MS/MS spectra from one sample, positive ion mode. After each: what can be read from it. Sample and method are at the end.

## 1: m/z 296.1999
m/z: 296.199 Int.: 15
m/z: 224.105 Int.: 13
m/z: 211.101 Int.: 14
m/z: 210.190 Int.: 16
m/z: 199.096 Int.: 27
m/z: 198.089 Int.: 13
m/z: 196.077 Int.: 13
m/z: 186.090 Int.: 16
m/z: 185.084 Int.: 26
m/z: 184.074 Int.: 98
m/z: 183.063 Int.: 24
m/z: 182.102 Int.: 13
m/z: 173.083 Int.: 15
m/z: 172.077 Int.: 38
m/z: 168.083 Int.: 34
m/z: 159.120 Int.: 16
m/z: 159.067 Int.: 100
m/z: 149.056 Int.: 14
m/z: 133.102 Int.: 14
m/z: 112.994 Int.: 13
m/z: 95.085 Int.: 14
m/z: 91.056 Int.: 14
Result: Small ions: 95.085 C7H11+. Retention time: 6.3 min.

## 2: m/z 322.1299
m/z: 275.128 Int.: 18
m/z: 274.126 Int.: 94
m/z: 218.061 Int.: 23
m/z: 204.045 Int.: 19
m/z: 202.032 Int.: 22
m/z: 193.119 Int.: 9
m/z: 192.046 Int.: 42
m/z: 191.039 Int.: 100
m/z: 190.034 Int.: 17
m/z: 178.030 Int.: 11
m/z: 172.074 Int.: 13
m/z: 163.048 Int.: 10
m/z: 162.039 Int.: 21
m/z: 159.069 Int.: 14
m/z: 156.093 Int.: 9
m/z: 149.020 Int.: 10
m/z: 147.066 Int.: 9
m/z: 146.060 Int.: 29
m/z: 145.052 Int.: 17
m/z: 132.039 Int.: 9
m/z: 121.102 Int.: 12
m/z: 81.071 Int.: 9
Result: Mass differences fit CH4S to 274.126. Small ions: 121.102 C9H13+, 81.071 C6H9+. Retention time: 6.7 min.

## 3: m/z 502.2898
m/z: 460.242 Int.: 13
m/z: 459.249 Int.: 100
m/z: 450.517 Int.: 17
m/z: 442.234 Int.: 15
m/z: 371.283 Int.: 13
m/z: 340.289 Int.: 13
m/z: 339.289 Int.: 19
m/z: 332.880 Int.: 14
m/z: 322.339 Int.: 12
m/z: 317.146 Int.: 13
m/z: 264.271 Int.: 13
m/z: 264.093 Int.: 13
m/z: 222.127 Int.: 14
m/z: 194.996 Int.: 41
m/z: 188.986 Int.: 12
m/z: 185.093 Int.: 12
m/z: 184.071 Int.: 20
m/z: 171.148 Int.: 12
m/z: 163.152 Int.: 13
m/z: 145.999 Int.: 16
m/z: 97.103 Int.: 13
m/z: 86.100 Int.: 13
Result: Probably LPE 18:1, C23H46NO7P, as [M+Na]+. (p = 0.74). Retention time: 6.9 min.
Annotated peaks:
222.127: C16H16N+
339.289: C21H39O3+ loss of C2H7NNaO4P
442.234: C20H38NNaO6P+ loss of C3H8O
459.249: C21H41NaO7P+ loss of C2H5N
460.242: C20H40NNaO7P+ loss of C3H6

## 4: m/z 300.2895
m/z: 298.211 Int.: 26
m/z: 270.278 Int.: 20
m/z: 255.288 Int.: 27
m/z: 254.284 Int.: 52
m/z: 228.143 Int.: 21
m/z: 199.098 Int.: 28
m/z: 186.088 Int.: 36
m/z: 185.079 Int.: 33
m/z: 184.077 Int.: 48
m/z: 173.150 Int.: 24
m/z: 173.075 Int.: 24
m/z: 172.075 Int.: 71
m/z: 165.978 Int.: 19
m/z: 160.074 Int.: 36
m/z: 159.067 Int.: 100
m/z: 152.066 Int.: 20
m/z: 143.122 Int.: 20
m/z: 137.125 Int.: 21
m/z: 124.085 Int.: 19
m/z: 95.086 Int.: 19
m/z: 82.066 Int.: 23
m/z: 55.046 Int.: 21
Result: Mass differences fit CH2O to 270.278, CH2O2 to 254.284. Small ions: 95.086 C7H11+, 82.066 C5H8N+. Retention time: 7.0 min.

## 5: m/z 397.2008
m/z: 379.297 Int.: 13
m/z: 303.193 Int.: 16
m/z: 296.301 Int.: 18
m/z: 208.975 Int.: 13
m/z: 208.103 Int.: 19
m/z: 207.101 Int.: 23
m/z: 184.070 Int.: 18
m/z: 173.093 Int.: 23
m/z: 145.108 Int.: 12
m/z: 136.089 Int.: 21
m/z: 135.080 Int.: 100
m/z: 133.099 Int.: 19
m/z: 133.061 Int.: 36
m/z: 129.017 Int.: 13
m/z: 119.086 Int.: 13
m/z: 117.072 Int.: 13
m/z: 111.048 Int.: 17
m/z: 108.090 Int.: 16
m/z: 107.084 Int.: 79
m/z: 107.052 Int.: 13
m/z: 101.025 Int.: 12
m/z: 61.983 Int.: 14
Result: Best ion formula, uncertain: C24H29O5+. Some main peaks are unassigned, so the spectrum may be mixed. Retention time: 7.5 min.

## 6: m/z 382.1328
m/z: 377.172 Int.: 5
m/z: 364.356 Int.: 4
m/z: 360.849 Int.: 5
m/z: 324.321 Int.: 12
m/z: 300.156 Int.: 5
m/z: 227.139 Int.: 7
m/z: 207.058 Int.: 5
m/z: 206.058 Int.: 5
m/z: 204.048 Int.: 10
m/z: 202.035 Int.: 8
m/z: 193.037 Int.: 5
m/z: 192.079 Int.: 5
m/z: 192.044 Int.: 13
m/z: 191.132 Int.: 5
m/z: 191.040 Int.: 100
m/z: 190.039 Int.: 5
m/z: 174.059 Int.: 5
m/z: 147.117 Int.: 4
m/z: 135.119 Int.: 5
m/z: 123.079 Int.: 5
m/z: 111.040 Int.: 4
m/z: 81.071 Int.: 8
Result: No confident match or formula. Retention time: 7.8 min.

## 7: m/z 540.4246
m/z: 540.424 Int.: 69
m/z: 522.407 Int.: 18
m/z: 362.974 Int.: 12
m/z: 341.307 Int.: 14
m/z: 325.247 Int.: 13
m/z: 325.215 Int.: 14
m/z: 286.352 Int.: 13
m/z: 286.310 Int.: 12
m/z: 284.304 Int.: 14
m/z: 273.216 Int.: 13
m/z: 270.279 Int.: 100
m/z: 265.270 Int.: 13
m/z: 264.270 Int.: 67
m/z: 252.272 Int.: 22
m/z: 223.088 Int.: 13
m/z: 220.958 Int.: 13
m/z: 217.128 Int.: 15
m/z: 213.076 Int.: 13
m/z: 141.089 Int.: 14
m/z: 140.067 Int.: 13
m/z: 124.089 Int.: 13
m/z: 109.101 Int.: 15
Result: Best ion formula, uncertain: C31H58NO6+. Retention time: 8.2 min.

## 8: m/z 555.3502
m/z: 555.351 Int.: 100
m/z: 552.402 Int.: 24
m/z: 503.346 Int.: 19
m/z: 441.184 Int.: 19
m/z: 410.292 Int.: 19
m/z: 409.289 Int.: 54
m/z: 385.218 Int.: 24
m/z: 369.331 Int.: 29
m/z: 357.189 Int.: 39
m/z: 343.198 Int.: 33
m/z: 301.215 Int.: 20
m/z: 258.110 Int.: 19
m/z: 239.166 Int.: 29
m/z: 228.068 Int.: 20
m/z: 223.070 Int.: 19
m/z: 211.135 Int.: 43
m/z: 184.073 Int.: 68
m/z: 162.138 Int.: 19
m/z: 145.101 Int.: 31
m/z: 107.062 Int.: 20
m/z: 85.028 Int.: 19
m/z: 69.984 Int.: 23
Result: Mass differences fit C6H10O4 to 409.289. Small ions: 145.101 C11H13+, 85.028 C4H5O2+. Retention time: 8.2 min.

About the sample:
Source given for the study: Pseudomonas aeruginosa group
MS platform: maXis
Study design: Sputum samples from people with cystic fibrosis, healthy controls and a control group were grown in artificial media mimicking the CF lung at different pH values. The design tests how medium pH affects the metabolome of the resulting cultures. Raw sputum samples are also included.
Setting: pH 8.5
Health: cystic fibrosis
Material: sputum culture in artificial CF medium
Data set: WinCF pH Experiments
